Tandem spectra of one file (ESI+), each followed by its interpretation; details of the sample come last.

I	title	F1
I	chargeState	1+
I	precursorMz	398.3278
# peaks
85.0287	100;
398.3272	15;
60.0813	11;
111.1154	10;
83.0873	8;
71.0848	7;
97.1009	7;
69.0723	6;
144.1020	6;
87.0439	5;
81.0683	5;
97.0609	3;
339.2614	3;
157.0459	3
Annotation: C23H44NO4+; most likely C23H44NO4 as [M]+. No structure assigned. Likely class: Fatty Acyls. Estimated probability 0.75. Retention time: 75 s.
Assigned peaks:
  m/z 60.0813 C3H10N+
  m/z 71.0848 C5H11+
  m/z 85.0287 C4H5O2+
  m/z 87.0439 C4H7O2+
  m/z 97.1009 C7H13+
  m/z 144.1020 C7H14NO2+
  m/z 398.3272 C23H44NO4+ (precursor)

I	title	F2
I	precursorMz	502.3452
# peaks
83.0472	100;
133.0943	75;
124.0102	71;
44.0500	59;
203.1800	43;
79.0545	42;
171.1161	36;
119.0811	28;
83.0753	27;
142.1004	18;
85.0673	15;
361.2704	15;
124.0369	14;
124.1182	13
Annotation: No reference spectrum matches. Formula: undetermined. Fragments with one fitting formula: 171.1161 C13H15+, 119.0811 C4H11N2O2+, 79.0545 C6H7+, 44.0500 C2H6N+. Retention time: 78 s.

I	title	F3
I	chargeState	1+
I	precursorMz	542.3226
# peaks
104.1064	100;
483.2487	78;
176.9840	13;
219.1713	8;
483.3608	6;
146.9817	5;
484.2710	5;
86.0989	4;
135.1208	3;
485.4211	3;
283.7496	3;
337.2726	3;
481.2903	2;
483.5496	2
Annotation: Probably LPC 18:2, C26H50NO7P, as [M+Na]+. Estimated probability 0.74. Retention time: 78 s.
Assigned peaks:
  m/z 104.1064 C5H14NO+
  m/z 146.9817 C2H5NaO4P+
  m/z 219.1713 C13H24NaO+

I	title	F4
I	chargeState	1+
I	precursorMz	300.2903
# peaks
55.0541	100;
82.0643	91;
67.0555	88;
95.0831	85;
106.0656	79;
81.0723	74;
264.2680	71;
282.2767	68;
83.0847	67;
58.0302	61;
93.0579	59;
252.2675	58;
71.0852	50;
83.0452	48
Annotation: Ion formula C18H38NO2+; adduct and structure open. Retention time: 79 s.

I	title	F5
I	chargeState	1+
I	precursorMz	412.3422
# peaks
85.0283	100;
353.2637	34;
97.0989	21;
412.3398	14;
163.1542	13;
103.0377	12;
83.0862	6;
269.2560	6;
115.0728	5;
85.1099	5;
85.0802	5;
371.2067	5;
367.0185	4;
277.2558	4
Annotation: Tentative composition C24H46NO4+. Estimated probability 0.58. Retention time: 80 s.
Assigned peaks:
  m/z 83.0862 C6H11+
  m/z 85.0283 C4H5O2+
  m/z 103.0377 C4H7O3+
  m/z 412.3398 C24H46NO4+ (precursor)

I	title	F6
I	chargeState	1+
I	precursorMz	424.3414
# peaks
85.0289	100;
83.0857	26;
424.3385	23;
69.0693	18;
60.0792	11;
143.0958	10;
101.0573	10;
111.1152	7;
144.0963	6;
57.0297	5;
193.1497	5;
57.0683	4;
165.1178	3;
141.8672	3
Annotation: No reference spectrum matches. Formula: undetermined. Fragments with one fitting formula: 83.0857 C6H11+, 69.0693 C5H9+. Retention time: 83 s.

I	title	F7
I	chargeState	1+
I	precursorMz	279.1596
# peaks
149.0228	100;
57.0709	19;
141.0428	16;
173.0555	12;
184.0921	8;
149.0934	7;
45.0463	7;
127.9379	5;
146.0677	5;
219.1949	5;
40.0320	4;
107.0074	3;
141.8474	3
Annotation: C16H23O4+; most likely C16H22O4 as [M+H]+. No structure assigned. Likely class: Benzene and substituted derivatives. Estimated probability 0.84. Retention time: 83 s.
Assigned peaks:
  m/z 149.0228 C8H5O3+ loss of C8H18O
Candidates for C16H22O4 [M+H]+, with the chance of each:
  Dibutyl phthalate, CCCCOC(=O)c1ccccc1C(=O)OCCCC, p=0.33
  Diisobutyl phthalate, CC(C)COC(=O)c1ccccc1C(=O)OCC(C)C, p=0.13
  Octyl hydrogen phthalate, CCCCCCCCOC(=O)c1ccccc1C(=O)O, p=0.07
  2-Methyl butyl propyl phthalate, CCCOC(=O)c1ccccc1C(=O)OCC(C)CC, p=0.06
  none of these, p=0.41

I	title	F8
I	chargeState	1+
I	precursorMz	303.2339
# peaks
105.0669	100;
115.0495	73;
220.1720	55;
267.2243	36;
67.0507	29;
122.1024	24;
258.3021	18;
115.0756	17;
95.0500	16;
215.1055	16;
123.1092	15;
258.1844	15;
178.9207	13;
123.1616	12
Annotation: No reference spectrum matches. Formula: undetermined. Fragments with one fitting formula: 115.0756 C6H11O2+. Retention time: 84 s.

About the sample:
Organism: Canis lupus familiaris
Material: ileum contents (pooled)
Method: LC-QTOF CSH column, positive mode, MS/MS
Project: Metabolomics Workbench ST000328 - GNPS - Primary metabolites at different points along dog gastrointestinal tract (CSH chromatography)
Tags: Metabolomics Workbench, ST000328, Metabolomics
